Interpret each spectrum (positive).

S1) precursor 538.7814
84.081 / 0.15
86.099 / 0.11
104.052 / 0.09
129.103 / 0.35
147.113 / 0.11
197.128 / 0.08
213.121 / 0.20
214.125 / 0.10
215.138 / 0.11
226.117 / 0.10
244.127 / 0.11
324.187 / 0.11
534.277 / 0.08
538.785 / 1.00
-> Small ions: 84.081 C5H10N+. Often a marker: 84.081 (lysine or pipecolate immonium); isomers are possible. tR 2.7 min.

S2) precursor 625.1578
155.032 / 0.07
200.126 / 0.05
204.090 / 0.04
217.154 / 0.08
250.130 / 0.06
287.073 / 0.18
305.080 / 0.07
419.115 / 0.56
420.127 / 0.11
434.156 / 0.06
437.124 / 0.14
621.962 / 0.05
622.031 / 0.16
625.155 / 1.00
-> Tentative composition C22H34NaO19+. Estimated probability 0.56. tR 1.6 min.
Possible structures for C22H34O19 [M+Na]+ (probability): Ribocitrin, O=C(O)CCC(CC(=O)O)(OC1OC(CO)C(OC2OC(CO)C(O)C2OC2OC(CO)C(O)C2O)C1O)C(=O)O: 0.32 | O=C(O)CCC(CC(=O)O)(OC1OC(CO)C(OC2OC(CO)C(O)C2O)C1OC1OC(CO)C(O)C1O)C(=O)O: 0.09 | none of these: 0.59
Peaks: 155.032 = C5H8NaO4+ | 217.154 = C13H22NaO+ | 625.155 = C22H34NaO19+ (precursor)

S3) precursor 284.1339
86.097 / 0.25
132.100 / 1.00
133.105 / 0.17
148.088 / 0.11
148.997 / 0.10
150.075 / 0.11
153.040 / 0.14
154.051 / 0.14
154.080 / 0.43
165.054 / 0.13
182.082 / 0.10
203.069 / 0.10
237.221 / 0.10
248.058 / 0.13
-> Small ions: 86.097 C5H12N+. Often a marker: 86.097 (leucine or isoleucine immonium); isomers are possible. tR 0.6 min.

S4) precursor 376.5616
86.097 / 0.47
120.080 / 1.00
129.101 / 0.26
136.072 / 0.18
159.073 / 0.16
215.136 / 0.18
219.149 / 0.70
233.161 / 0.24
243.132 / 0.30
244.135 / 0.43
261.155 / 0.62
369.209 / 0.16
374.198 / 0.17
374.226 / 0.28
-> Small ions: 86.097 C5H12N+. Often a marker: 86.097 (leucine or isoleucine immonium); isomers are possible. tR 2.7 min.

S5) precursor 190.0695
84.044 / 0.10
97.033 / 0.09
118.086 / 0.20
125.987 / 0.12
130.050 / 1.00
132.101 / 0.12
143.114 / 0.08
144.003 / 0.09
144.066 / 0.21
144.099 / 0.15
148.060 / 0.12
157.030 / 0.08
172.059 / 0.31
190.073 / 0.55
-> Mass differences fit H2O to 172.059, C2H2O to 148.060. Small ions: 130.050 C5H8NO3+, 118.086 C5H12NO2+. tR 0.5 min.

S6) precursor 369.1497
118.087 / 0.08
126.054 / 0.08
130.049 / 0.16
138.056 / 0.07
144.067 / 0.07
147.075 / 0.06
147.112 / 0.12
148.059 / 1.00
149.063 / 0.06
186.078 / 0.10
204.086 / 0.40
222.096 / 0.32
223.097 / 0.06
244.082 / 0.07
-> Small ions: 147.112 C6H15N2O2+, 147.075 C5H11N2O3+, 130.049 C5H8NO3+, 118.087 C5H12NO2+. Ranked ion formulas (unconfirmed): C13H25N2O10+ 0.19. tR 0.3 min.

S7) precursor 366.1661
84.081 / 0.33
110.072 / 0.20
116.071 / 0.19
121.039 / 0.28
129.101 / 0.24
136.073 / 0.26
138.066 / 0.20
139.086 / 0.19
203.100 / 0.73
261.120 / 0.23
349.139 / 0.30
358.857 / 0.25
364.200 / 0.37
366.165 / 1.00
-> Tentative composition C15H25N3NaO6+. Another ion of the same compound would help confirm this. Estimated probability 0.61. tR 1.8 min.
Peaks: 84.081 = C5H10N+ | 116.071 = C5H10NO2+ | 121.039 = C6H5N2O+ | 129.101 = C6H13N2O+ | 136.073 = C6H11NNaO+ | 138.066 = C6H8N3O+ | 139.086 = C7H11N2O+ | 349.139 = C15H22N2NaO6+ (NH3 lost) | 366.165 = C15H25N3NaO6+ (precursor)

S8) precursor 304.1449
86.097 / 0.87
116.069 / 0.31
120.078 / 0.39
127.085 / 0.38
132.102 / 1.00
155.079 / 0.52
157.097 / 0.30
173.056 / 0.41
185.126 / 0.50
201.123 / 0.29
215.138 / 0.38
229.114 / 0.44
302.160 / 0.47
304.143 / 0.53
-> Mass differences fit C2H5NO2 to 229.114. Small ions: 116.069 C5H10NO2+, 86.097 C5H12N+. Often a marker: 86.097 (leucine or isoleucine immonium); isomers are possible. tR 1.7 min.

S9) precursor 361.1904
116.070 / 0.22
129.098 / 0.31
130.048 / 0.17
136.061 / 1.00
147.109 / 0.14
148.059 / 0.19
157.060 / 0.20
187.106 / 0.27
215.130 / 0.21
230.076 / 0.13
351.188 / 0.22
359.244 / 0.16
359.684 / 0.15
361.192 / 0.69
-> Small ions: 116.070 C5H10NO2+. tR 1.7 min.

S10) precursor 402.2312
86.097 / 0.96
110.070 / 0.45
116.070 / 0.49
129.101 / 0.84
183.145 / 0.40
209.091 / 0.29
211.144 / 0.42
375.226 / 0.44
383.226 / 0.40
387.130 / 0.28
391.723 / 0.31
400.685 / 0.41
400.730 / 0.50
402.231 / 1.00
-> Small ions: 116.070 C5H10NO2+, 86.097 C5H12N+. Often a marker: 86.097 (leucine or isoleucine immonium); isomers are possible. tR 2.3 min.

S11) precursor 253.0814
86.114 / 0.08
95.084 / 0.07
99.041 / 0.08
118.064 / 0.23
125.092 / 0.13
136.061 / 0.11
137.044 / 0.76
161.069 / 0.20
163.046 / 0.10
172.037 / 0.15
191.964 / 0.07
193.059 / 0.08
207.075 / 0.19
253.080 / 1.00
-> Mass differences fit CH2O2 to 207.075. Ranked ion formulas (unconfirmed): C11H13N2O5+ 0.96. Top candidate: [M+H]+ of C11H12N2O5. Under C11H13N2O5+: main product ions: 207.075 C10H11N2O3+, 193.059 C9H9N2O3+, 161.069 C9H9N2O+, 137.044 C4H9O5+, 118.064 C8H8N+, 95.084 C7H11+. tR 1.3 min.

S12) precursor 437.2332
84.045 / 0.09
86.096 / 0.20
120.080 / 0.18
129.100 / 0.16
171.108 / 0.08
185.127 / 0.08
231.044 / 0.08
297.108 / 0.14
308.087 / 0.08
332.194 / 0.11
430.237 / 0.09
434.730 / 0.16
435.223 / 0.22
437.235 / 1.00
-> Small ions: 86.096 C5H12N+, 84.045 C4H6NO+. Often a marker: 86.096 (leucine or isoleucine immonium), 84.045 (glutamate or glutamine fragment); isomers are possible. tR 2.6 min.

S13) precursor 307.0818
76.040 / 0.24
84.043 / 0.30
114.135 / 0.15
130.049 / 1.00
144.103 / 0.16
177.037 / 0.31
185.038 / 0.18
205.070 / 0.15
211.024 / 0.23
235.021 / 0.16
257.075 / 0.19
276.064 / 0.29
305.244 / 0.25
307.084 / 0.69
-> Small ions: 144.103 C7H14NO2+, 76.040 C2H6NO2+. tR 0.8 min.

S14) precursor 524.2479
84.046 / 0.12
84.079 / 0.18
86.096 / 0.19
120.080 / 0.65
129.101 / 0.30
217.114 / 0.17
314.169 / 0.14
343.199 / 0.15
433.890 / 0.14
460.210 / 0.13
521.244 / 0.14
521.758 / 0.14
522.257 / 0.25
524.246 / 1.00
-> Small ions: 86.096 C5H12N+, 84.079 C5H10N+, 84.046 C4H6NO+. Often a marker: 86.096 (leucine or isoleucine immonium), 84.079 (lysine or pipecolate immonium), 84.046 (glutamate or glutamine fragment); isomers are possible. tR 2.2 min.

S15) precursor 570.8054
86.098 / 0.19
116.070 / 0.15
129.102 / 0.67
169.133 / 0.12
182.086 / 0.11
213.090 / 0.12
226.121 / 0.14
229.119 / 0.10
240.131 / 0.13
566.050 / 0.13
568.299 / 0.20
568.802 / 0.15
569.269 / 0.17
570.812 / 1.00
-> Small ions: 116.070 C5H10NO2+. tR 2.5 min.

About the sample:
Sample origin: Mus musculus
Mass spectrometer: maXis
Sample: strain: C57Bl/6; treatment: high-fat diet; health: NASH, obesity; extract: ethanol-water (9:1); time: 6 months; antibiotics: none; method: reverse phase C18, ESI positive, maXis Impact HD; genotype: wild type; material: feces
Title: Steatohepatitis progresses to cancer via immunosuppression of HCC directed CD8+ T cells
